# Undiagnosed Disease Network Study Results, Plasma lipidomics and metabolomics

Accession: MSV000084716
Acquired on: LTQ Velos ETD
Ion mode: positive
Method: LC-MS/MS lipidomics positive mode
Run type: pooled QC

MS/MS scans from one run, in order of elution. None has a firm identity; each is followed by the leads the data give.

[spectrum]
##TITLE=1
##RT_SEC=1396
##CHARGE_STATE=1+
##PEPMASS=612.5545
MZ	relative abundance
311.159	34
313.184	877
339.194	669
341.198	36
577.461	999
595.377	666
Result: Composition C37H74NO5+; not identified further. A better scan would help confirm this. Much of the strong signal is not assigned to this ion.

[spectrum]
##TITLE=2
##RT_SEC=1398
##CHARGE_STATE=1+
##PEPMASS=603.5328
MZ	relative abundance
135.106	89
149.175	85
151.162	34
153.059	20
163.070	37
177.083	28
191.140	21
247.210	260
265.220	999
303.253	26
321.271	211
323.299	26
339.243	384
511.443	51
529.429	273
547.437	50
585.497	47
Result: Composition C39H71O4+; not identified further. A better scan would help confirm this. Much of the strong signal is not assigned to this ion.

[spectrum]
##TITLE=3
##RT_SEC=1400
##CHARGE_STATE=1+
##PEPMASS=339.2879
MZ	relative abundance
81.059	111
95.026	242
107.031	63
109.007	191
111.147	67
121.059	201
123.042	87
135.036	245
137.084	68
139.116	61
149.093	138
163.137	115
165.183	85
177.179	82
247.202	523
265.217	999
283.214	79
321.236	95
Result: Composition C21H39O3+; not identified further. A better scan would help confirm this. Much of the strong signal is not assigned to this ion.

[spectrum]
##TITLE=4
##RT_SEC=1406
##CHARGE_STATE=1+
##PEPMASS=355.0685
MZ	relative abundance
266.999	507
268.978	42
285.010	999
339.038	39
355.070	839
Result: Likely siloxane background ion. Estimated probability 0.95.

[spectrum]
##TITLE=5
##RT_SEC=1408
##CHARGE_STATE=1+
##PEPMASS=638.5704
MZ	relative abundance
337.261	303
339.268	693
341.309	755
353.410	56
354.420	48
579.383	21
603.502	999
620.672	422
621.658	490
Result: Best ion formula, uncertain: C39H76NO5+. Much of the strong signal is not assigned to this ion.

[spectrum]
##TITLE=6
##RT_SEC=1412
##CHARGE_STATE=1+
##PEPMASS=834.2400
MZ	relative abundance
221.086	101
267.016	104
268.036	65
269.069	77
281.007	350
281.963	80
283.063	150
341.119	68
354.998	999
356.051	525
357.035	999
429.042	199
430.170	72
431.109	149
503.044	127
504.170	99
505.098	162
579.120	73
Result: Likely siloxane background ion. A better scan would help confirm this. Estimated probability 0.93.

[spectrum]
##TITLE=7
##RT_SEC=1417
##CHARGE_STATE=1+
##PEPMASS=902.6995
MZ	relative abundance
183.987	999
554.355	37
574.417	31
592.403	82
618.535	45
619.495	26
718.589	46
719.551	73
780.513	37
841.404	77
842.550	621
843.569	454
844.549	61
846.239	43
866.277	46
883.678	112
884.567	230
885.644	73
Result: Best ion formula, uncertain: C54H97NO7P+. A better scan would help confirm this.

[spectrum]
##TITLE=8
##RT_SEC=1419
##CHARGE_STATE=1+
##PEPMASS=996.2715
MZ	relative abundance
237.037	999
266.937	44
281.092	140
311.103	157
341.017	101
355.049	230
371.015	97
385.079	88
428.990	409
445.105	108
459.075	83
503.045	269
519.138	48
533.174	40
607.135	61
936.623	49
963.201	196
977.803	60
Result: Likely siloxane background ion. A better scan would help confirm this. Estimated probability 0.93.

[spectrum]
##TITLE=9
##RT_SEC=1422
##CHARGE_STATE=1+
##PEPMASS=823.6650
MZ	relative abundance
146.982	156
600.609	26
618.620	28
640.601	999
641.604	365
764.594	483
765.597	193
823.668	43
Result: C46H93N2NaO6P+; most likely C46H93N2O6P as [M+Na]+. No structure assigned. Estimated probability 0.89.
Peak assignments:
  146.982 = C2H5NaO4P+
  764.594 = C43H84NNaO6P+
  823.668 = C46H93N2NaO6P+ (precursor)

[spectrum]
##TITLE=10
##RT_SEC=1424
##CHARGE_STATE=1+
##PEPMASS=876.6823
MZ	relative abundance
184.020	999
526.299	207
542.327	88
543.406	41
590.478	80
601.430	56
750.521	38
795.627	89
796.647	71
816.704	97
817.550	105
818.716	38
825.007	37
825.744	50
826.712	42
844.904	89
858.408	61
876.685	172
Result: Best ion formula, uncertain: C52H95NO7P+. A better scan would help confirm this. Much of the strong signal is not assigned to this ion.

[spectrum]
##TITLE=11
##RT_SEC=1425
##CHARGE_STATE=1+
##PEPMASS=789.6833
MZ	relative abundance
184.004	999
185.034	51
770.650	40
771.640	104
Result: Best ion formula, uncertain: C45H94N2O6P+. A better scan would help confirm this.

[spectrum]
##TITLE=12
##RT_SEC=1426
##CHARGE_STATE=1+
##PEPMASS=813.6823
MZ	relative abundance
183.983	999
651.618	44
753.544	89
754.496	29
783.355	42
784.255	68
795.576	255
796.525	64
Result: Best ion formula, uncertain: C47H94N2O6P+. A better scan would help confirm this. Much of the strong signal is not assigned to this ion.

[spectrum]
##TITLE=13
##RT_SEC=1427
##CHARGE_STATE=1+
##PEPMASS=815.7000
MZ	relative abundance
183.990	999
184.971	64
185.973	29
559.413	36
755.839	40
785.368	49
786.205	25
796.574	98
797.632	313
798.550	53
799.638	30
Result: Best ion formula, uncertain: C47H96N2O6P+. A better scan would help confirm this.

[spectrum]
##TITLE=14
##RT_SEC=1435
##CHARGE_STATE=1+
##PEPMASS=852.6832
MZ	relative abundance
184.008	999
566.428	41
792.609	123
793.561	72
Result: Best ion formula, uncertain: C50H95NO7P+. A better scan would help confirm this. Estimated probability 0.79.

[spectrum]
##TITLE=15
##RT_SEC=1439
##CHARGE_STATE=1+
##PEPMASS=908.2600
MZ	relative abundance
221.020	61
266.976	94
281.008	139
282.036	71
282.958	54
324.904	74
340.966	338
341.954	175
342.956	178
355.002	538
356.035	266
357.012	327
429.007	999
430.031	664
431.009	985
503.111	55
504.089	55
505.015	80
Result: Likely siloxane background ion. A better scan would help confirm this. Estimated probability 0.93.

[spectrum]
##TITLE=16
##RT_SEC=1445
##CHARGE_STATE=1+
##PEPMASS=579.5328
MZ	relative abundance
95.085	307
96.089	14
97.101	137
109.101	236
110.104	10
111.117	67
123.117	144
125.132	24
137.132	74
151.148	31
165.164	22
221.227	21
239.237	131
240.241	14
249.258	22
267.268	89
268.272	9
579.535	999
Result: Best ion formula, uncertain: C37H71O4+.
Peak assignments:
  95.085 = C7H11+
  97.101 = C7H13+
  109.101 = C8H13+
  111.117 = C8H15+
  123.117 = C9H15+
  125.132 = C9H17+
  137.132 = C10H17+
  151.148 = C11H19+
  165.164 = C12H21+
  221.227 = C16H29+
  239.237 = C16H31O+
  249.258 = C18H33+
  267.268 = C18H35O+
  579.535 = C37H71O4+ (precursor)

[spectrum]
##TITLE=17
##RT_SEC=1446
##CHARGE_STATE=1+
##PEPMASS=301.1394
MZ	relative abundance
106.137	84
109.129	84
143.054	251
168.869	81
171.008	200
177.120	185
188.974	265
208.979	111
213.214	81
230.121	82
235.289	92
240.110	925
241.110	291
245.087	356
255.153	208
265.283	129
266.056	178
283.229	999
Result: Best ion formula, uncertain: C16H22NaO4+. This ion alone may not settle the call.

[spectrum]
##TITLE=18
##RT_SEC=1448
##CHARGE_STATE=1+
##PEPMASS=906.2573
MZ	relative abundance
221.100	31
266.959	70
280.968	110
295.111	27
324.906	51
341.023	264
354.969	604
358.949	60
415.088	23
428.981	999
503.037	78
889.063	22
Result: Likely siloxane background ion. A better scan would help confirm this. Estimated probability 0.93.

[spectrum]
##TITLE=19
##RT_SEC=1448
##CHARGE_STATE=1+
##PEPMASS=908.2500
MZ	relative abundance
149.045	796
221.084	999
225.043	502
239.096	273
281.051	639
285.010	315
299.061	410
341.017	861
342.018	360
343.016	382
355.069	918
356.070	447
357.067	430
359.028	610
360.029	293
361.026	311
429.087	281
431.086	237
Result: By mass alone: 149.045 C5H9O5+. No confident formula. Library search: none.

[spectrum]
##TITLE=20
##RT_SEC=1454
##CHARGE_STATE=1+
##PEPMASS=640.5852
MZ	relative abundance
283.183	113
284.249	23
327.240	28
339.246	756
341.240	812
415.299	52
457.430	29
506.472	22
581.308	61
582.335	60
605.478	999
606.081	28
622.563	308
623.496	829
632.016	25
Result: Best ion formula, uncertain: C39H78NO5+. A better scan would help confirm this. Much of the strong signal is not assigned to this ion.

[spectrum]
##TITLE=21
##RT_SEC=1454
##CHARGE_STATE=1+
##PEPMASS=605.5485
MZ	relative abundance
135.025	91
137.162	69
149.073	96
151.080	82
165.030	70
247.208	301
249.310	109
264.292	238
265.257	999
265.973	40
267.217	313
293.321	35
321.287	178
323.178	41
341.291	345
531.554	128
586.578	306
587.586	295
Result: Best ion formula, uncertain: C39H73O4+. Much of the strong signal is not assigned to this ion.

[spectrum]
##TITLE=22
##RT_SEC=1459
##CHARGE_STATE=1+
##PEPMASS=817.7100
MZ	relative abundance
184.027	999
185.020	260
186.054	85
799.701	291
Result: Tentatively the lipid SM 42:0;O2 (C47H97N2O6P, [M+H]+). A better scan would help confirm this. Estimated probability 0.60.

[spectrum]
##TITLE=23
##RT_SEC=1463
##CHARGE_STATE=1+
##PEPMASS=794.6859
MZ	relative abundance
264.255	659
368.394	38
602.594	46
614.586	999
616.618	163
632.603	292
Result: Composition C48H92NO7+; not identified further. A better scan would help confirm this.

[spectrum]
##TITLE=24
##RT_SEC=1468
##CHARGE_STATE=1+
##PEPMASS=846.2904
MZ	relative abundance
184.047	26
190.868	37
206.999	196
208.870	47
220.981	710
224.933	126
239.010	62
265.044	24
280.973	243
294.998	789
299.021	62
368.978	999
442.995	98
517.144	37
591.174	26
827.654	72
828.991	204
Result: Likely siloxane background ion. A better scan would help confirm this. Estimated probability 0.93.

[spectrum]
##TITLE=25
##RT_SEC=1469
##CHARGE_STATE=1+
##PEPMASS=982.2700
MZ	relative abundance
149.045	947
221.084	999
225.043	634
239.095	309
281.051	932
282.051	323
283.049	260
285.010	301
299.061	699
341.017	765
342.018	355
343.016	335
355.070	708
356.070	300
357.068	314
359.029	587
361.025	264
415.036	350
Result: By mass alone: 149.045 C5H9O5+. No confident formula. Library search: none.
